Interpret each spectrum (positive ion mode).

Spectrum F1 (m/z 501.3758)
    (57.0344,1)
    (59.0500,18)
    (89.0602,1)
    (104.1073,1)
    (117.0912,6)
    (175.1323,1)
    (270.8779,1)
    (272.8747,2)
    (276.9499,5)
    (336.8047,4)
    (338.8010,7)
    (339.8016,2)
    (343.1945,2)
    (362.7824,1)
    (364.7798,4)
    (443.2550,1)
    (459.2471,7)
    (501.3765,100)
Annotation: Ion formula probably C26H54NaO7+. Another ion of the same compound would help confirm this. tR 28.9 min.

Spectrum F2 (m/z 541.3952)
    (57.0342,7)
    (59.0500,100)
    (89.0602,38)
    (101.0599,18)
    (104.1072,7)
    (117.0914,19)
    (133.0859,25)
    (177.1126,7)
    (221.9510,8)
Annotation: [M+H]+ of C27H56O10; probably PPG (9), CC(O)COC(C)COC(C)COC(C)COC(C)COC(C)COC(C)COC(C)COC(C)CO or a near isomer. Likely class: Organooxygen compounds. tR 28.8 min.
Chance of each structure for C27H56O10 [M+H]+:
- PPG (9), CC(O)COC(C)COC(C)COC(C)COC(C)COC(C)COC(C)COC(C)COC(C)CO (0.49)
- something else (0.51)

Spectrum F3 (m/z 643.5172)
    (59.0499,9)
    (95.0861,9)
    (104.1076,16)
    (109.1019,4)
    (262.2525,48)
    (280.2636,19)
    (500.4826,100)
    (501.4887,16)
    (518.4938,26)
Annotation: [M+H]+ of C36H71N2O5P; a weak lead is CCCCCCCCCC=CCCC=CC(O)C(COP(=O)(O)CCN)NC(=O)CCCCCCCCCCCCCCC or something close to it. tR 28.8 min.
Chance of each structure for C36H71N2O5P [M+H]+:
- CCCCCCCCCC=CCCC=CC(O)C(COP(=O)(O)CCN)NC(=O)CCCCCCCCCCCCCCC (0.37)
- something else (0.63)

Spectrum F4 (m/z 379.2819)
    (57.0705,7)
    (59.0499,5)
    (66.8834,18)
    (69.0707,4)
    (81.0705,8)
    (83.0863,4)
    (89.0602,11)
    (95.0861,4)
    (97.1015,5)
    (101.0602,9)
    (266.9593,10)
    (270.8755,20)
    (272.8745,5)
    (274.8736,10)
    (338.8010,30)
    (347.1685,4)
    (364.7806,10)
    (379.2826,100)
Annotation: Ion formula probably C21H40NaO4+. This scan alone may not settle the call. tR 28.8 min.

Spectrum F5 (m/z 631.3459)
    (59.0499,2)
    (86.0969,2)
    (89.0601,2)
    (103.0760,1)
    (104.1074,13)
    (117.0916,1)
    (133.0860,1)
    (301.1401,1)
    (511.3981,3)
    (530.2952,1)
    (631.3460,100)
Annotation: Small ions: 104.1074 C5H14NO+, 89.0601 C4H9O2+, 86.0969 C5H12N+, 59.0499 C3H7O+. No confident formula. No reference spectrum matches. tR 28.8 min.

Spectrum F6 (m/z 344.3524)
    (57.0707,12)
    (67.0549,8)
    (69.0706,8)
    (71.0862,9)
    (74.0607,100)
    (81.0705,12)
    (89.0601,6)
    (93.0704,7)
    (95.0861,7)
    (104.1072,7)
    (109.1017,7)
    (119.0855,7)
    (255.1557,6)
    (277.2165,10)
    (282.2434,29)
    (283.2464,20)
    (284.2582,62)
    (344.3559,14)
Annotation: Main product ions: 81.0705 C6H9+, 74.0607 C3H8NO+, 71.0862 C5H11+, 69.0706 C5H9+, 67.0549 C5H7+, 57.0707 C4H9+. Ion formula probably C21H46NO2+. tR 28.8 min.

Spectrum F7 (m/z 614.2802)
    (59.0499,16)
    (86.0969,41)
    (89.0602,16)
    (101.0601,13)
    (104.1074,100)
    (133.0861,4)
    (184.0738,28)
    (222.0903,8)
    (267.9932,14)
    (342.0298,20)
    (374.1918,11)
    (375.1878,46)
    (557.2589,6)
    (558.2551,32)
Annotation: Small ions: 104.1074 C5H14NO+, 101.0601 C5H9O2+, 89.0602 C4H9O2+, 86.0969 C5H12N+, 59.0499 C3H7O+. No confident formula. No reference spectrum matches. tR 28.9 min.

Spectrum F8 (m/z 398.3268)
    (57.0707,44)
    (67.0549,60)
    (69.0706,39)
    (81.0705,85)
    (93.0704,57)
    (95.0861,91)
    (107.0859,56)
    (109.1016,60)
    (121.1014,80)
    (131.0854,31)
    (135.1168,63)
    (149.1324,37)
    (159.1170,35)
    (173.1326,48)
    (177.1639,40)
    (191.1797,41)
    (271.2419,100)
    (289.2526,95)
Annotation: Ion formula C23H44NO4+; adduct and structure open. tR 28.9 min.

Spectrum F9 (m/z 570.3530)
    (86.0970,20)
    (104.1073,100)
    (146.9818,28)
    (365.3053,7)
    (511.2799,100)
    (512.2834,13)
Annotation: Precursor loses C3H9N to 511.2799. Tentatively the lipid LPC 20:2 (C28H54NO7P, [M+Na]+). tR 28.8 min.

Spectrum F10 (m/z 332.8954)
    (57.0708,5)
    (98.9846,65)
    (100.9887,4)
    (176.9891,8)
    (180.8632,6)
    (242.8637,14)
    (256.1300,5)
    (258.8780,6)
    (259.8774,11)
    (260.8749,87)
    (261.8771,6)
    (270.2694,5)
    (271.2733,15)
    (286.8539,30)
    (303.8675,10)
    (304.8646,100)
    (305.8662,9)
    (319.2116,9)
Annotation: Reads as inorganic or metal-containing ion. tR 28.8 min.

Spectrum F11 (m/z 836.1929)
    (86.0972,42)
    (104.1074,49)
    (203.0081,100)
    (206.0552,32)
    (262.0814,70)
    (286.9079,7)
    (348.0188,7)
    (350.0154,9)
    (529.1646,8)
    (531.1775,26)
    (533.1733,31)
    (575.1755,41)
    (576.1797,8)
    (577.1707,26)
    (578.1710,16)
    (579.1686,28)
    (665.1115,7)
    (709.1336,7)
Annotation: Small ions: 104.1074 C5H14NO+, 86.0972 C5H12N+. No confident formula. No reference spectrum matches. tR 28.8 min.

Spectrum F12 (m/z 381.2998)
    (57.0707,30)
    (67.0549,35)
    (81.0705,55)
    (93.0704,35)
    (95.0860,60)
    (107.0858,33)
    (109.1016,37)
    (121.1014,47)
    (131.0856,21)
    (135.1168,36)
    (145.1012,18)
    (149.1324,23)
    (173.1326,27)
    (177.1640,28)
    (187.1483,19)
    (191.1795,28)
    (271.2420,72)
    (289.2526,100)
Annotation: Fragments: 289.2526 C20H33O+, 271.2420 C20H31+, 95.0860 C7H11+, 81.0705 C6H9+. C23H41O4+; most likely C23H40O4 as [M+H]+. No structure assigned. Likely class: Glycerolipids. tR 28.9 min.

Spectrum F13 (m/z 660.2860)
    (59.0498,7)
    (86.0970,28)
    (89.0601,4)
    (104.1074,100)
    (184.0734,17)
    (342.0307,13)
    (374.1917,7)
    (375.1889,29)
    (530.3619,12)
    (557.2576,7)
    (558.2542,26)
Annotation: Small ions: 104.1074 C5H14NO+, 86.0970 C5H12N+, 59.0498 C3H7O+. No confident formula. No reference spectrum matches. tR 28.8 min.

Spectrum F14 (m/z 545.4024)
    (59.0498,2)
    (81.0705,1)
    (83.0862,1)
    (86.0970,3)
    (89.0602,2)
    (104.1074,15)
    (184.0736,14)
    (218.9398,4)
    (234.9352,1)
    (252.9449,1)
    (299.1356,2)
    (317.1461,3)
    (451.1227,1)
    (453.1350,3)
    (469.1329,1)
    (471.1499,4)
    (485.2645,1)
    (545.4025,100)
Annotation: Small ions: 104.1074 C5H14NO+, 89.0602 C4H9O2+, 86.0970 C5H12N+, 83.0862 C6H11+, 81.0705 C6H9+, 59.0498 C3H7O+. No confident formula. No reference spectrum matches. tR 28.9 min.

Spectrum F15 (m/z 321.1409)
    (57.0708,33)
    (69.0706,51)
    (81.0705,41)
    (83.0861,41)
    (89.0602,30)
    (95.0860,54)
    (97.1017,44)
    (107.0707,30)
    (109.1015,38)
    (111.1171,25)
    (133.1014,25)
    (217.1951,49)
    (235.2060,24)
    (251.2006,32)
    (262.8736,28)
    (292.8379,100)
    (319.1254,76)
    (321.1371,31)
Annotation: Small ions: 109.1015 C8H13+, 107.0707 C4H11O3+, 97.1017 C7H13+, 95.0860 C7H11+, 89.0602 C4H9O2+, 83.0861 C6H11+, 81.0705 C6H9+, 69.0706 C5H9+. No confident formula. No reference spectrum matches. tR 28.8 min.

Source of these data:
Source: Bathymodiolus puteoserpentis
MS platform: Q Exactive
Preparation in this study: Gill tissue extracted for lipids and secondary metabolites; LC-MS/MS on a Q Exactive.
Sample metadata: material: gill tissue
Data set: Bathymodiolus comp
MassIVE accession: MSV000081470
